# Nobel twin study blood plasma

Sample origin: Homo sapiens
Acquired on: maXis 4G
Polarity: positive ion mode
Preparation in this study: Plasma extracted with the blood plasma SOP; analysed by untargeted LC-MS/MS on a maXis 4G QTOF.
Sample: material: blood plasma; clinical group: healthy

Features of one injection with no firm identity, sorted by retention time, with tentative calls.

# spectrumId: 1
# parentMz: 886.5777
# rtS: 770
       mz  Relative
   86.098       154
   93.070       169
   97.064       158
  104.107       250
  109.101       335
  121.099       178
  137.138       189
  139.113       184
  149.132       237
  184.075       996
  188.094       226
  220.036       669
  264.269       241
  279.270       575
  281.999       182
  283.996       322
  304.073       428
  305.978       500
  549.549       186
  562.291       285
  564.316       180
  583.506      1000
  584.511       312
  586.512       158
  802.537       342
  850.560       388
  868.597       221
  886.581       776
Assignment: Best ion formula, uncertain: C47H85NO12P+. A better scan would help confirm this.
Peaks:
  93.070: C7H9+
  109.101: C8H13+
  139.113: C9H15O+
  184.075: C5H15NO4P+
  264.269: C18H34N+
  283.996: C10H7NO7P+
  304.073: C15H15NO4P+
  305.978: C9H7O10P+•
  562.291: C27H47O10P+•
  850.560: C47H81NO10P+ (2 H2O lost)
  886.581: precursor

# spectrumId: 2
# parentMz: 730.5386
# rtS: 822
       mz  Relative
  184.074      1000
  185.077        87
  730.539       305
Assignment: The ion is C40H77NO8P+. Likely class: Glycerophospholipids. A better scan would help confirm this.
Peaks:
  184.074: C5H15NO4P+
  730.539: precursor

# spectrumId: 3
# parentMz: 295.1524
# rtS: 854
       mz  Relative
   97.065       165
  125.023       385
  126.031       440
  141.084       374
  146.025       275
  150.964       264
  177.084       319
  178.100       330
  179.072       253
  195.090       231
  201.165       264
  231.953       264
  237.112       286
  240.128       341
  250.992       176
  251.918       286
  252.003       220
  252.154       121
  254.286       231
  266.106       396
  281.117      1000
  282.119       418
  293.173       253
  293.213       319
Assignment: Low-mass fragments fit 125.023 C6H5O3+, 97.065 C6H9O+. Formula: undetermined. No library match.

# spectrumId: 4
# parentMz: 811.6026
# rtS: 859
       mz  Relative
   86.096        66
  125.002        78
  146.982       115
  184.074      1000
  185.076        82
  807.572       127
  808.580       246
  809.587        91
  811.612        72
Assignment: Probably PC 38:4, C46H84NO8P, as [M+H]+. What was isolated is the M+1 isotope of that ion.

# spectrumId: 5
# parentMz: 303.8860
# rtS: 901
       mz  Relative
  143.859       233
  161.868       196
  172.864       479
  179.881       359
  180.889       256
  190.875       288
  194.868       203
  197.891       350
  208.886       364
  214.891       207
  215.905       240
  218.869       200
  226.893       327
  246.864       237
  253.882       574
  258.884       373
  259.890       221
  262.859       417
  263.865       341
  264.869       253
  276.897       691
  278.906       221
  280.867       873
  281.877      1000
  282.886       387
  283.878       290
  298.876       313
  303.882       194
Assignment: Reads as inorganic or metal-containing ion.
